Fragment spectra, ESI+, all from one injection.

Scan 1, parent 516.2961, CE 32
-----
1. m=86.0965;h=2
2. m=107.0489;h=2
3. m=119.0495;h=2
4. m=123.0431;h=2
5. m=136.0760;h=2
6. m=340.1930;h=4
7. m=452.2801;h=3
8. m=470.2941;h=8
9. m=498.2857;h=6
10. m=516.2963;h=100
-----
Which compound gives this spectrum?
Ion formula C29H42NO7+; adduct and structure open. This scan alone may not settle the call. Observed at 8.9 min.

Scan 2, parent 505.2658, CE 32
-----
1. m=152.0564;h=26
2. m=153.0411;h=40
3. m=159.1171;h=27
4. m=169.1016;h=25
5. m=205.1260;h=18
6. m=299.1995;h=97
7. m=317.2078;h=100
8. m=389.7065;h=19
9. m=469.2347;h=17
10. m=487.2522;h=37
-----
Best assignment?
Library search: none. Formula: undetermined. Fragments with one fitting formula: 169.1016 C13H13+, 159.1171 C12H15+. Observed at 8.9 min.

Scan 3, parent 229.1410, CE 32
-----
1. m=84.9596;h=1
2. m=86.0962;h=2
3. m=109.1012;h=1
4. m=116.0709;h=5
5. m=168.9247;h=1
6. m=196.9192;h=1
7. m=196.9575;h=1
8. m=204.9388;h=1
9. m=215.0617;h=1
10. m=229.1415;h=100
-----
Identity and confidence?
Reads as inorganic or metal-containing ion. This scan alone may not settle the call. Observed at 8.9 min.

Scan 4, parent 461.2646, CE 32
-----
1. m=84.0449;h=3 "C4H6NO+"
2. m=130.0499;h=3 "C5H8NO3+"
3. m=131.0854;h=3 "C10H11+"
4. m=204.1393;h=7 "C13H18NO+"
5. m=297.1820;h=4 "C15H25N2O4+"
6. m=315.1933;h=3
7. m=332.2238;h=5 "C23H28N2+•"
8. m=334.1895;h=3 "C18H26N2O4+•"
9. m=444.2394;h=3 "C25H34NO6+ (loss of NH3)"
10. m=461.2661;h=100 "precursor"
-----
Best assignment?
Ion C25H37N2O6+, likely [M+H]+ of C25H36N2O6; structure open. Observed at 8.9 min.
Structure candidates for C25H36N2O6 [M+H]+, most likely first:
  Platencin A5, C=C1CC23C=CC(=O)C(C)(CCCC(C)C(=O)NC(CCC(N)=O)C(=O)O)C2CC1CC3O 0.19
  NC(=O)CCC(NC(=O)CCCC=CCC1C=CC(=O)C1=CC=CCCCCCO)C(=O)O (in silico) 0.03
  something else 0.78

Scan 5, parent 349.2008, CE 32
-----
1. m=85.0651;h=18 "C5H9O+"
2. m=109.0645;h=14 "C7H9O+"
3. m=159.0812;h=18 "C11H11O+"
4. m=185.0960;h=28 "C13H13O+"
5. m=199.1128;h=14 "C14H15O+"
6. m=217.1222;h=17 "C14H17O2+"
7. m=295.1683;h=30
8. m=313.1797;h=58 "C20H25O3+ (loss of 2 H2O)"
9. m=331.1906;h=100 "C20H27O4+ (loss of H2O)"
10. m=349.2001;h=71 "precursor"
-----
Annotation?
Ion C20H29O5+, likely [M+H]+ of C20H28O5; structure open. Observed at 8.9 min.

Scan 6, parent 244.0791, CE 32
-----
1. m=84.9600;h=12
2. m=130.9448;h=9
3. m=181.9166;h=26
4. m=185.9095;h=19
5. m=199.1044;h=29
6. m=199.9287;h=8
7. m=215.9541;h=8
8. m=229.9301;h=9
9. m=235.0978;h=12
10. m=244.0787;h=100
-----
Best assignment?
Ion formula probably C8H15NNaO6+. This scan alone may not settle the call. The spectrum may be mixed. Observed at 8.9 min.

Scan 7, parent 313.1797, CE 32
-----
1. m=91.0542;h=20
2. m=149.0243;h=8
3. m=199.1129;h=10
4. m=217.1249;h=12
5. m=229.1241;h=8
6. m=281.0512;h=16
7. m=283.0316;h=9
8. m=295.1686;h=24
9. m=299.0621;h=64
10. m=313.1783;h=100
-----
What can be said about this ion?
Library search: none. Formula: undetermined. Losses from the precursor: H2O to 295.1686. Fragments with one fitting formula: 91.0542 C7H7+. Often a marker: 91.0542 (benzyl or tropylium); isomers are possible. Observed at 8.9 min.

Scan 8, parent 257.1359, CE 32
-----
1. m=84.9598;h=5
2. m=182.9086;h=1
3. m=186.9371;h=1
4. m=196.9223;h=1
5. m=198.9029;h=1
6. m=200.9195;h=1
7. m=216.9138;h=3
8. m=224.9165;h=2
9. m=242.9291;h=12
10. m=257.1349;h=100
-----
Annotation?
Reads as inorganic or metal-containing ion. Observed at 8.9 min.

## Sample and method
Sample origin: Homo sapiens
Acquired on: Thermo Q Exactive HF-X Orbitrap
Preparation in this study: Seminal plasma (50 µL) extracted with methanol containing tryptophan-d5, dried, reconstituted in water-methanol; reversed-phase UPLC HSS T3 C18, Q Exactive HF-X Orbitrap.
Clinical group: normal semen quality
Birth outcome: Not-live birth
Material: seminal plasma
Sample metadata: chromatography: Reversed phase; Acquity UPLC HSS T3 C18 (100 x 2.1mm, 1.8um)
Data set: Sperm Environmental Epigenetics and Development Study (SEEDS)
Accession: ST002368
